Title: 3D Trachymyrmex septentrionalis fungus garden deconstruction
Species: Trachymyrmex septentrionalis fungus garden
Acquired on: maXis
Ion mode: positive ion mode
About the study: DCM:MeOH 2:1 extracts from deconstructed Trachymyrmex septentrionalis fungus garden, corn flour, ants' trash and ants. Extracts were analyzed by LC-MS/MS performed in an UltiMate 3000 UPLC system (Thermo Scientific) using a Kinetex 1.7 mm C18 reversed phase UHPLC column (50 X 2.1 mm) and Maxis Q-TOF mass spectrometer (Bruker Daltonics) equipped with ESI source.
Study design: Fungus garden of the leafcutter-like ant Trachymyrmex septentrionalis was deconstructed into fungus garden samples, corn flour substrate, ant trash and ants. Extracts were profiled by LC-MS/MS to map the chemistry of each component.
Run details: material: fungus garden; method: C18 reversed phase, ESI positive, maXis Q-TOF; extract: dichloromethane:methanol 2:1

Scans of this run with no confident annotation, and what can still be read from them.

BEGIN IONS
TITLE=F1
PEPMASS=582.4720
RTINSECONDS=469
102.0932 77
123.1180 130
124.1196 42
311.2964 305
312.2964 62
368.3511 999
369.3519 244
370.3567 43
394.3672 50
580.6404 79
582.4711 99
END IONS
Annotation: Ion formula C34H64NO6+; adduct and structure open. A better scan would help confirm this. (p = 0.91)

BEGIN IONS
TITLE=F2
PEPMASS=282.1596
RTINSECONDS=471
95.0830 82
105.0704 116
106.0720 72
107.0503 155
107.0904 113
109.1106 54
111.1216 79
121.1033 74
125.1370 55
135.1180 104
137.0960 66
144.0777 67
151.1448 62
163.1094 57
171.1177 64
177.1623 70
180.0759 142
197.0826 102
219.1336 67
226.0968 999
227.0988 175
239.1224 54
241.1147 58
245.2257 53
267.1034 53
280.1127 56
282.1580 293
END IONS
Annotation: Likely formula C17H19N3O ([M+H]+, ion C17H20N3O+). (p = 0.81)

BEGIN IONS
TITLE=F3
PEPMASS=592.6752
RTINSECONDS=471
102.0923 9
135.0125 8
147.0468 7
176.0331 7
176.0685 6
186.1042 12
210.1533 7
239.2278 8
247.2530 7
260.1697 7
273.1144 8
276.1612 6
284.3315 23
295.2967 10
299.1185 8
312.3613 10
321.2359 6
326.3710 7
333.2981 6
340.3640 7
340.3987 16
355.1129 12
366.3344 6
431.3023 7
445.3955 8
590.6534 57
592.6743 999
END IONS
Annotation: Tentative composition C41H86N+.

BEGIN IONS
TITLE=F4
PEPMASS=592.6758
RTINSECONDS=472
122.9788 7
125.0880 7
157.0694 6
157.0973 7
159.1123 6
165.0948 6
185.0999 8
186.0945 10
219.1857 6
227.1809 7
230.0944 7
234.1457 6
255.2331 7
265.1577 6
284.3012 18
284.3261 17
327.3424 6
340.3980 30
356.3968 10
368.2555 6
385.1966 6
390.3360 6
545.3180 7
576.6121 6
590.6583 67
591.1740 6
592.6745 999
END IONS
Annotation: Tentative composition C41H86N+.

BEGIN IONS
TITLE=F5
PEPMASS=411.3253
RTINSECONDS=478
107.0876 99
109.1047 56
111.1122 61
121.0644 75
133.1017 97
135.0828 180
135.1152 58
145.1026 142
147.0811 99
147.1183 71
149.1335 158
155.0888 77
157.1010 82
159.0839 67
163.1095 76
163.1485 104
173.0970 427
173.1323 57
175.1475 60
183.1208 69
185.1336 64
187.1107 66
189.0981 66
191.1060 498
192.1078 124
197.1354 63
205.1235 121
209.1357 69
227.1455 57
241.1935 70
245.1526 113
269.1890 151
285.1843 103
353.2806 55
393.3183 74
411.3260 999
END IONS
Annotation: Neutral losses: H2O to 393.3183. Likely formula C28H42O2 ([M+H]+, ion C28H43O2+).

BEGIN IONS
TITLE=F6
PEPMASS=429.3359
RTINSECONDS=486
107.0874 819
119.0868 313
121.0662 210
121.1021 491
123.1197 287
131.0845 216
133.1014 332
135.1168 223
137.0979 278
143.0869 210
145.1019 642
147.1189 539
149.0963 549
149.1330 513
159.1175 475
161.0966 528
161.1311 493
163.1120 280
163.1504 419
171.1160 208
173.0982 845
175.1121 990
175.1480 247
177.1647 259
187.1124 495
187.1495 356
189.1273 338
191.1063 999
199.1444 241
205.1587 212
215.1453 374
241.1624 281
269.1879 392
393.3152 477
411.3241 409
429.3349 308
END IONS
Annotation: Neutral losses: 2 H2O to 393.3152. Likely formula C28H44O3 ([M+H]+, ion C28H45O3+). Likely class: Steroids and steroid derivatives. (p = 0.77).
Ranked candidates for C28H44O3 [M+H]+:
Ergosterol peroxide, CC(C)C(C)C=CC(C)C1CCC2C1(C)CCC1C23C=CC2(CC(O)CCC12C)OO3 30%
CC(C)CC=CC(C)C1CCC2C1(C)CCC1C23C=CC2(CC(C)(O)CCC12C)OO3 9%
CC(C)C(C)C=CC(C)C1CCC2(C)C1CCC1C3(C)CCC(O)CC34C=CC12OO4 4%
none of these 57%

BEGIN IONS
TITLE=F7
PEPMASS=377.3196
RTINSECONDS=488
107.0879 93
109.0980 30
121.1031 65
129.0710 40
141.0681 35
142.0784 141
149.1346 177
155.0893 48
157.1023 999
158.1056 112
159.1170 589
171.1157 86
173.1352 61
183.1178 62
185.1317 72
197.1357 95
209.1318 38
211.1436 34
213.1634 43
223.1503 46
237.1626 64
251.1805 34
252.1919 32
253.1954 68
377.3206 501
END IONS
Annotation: Tentative composition C28H41+. (p = 0.75)

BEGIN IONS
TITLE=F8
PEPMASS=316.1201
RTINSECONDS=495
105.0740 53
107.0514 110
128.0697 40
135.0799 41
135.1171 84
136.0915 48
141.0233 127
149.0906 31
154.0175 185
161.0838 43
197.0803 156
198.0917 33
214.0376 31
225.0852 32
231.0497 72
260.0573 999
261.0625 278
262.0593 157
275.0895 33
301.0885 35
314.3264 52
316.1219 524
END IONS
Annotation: Neutral losses: C4H8 to 260.0573. Ion formula C17H19ClN3O+; adduct and structure open. A better scan would help confirm this.

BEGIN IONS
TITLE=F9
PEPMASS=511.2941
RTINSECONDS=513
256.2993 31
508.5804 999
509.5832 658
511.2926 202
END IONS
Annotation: Ion formula C29H45NaO4P+; adduct and structure open. This ion alone may not settle the call. Some main peaks are unassigned, so the spectrum may be mixed.

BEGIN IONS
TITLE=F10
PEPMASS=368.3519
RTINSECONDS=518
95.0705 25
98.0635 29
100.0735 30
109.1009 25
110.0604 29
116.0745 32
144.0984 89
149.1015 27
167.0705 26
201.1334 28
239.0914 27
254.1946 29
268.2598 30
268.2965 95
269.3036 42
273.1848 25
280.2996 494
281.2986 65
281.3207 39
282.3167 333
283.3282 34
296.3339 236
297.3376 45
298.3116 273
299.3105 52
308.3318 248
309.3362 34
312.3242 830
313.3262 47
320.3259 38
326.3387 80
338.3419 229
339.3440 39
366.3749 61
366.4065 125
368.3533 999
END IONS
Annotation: Neutral losses: CH2O to 338.3419, C2H4O2 to 308.3318. Tentative composition C23H46NO2+. A better scan would help confirm this. (p = 0.84)

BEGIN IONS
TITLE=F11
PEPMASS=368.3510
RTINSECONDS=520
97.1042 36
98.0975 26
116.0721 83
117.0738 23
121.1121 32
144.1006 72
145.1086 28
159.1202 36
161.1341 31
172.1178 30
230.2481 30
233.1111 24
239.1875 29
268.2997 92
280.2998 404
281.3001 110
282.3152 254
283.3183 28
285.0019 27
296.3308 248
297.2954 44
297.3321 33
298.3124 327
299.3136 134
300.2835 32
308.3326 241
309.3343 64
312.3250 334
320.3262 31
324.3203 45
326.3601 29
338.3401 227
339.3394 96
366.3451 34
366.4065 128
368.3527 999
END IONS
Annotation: Neutral losses: C2H4O2 to 308.3326. Tentative composition C23H46NO2+. A better scan would help confirm this. (p = 0.84)

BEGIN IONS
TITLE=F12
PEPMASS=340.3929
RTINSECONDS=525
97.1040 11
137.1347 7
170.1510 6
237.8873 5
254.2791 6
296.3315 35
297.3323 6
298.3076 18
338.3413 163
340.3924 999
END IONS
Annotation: Tentative composition C23H50N+. Possibly formed in the source.

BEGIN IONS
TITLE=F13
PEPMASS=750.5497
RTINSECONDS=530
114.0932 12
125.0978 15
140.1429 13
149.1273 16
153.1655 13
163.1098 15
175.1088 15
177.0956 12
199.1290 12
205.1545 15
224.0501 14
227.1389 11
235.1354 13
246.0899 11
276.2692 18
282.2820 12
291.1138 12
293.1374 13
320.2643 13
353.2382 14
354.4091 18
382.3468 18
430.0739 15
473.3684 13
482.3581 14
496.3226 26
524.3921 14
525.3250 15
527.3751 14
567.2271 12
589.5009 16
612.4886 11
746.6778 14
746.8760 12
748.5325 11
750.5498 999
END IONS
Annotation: Tentative composition C41H77NNaO9+. A better scan would help confirm this.

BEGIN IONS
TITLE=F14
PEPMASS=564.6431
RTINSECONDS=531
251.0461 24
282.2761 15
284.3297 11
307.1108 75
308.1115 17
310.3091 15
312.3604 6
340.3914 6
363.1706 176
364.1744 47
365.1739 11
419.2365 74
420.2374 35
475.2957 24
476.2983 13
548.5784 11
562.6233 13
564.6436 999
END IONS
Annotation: Tentative composition C39H82N+. A better scan would help confirm this.

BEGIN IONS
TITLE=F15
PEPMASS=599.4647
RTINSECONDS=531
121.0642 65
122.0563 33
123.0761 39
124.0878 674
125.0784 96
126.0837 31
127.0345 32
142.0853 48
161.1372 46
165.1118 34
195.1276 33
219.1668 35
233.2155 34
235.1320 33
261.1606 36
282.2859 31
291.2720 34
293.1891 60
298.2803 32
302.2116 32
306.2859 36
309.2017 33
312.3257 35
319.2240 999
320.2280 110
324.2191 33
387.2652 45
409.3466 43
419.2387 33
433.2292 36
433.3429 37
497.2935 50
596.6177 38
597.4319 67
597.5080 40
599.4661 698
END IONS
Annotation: Likely formula C36H64O5 ([M+Na]+, ion C36H64NaO5+). A better scan would help confirm this. (p = 0.71)

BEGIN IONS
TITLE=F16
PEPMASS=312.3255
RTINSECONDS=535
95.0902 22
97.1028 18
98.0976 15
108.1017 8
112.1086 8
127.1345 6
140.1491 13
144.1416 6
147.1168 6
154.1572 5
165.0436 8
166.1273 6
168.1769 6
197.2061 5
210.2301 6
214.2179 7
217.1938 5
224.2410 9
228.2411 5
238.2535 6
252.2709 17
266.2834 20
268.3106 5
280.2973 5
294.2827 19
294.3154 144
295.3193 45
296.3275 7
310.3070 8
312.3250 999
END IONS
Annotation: Neutral losses: H2O to 294.3154. Likely formula C20H41NO ([M+H]+, ion C20H42NO+). (p = 0.85)
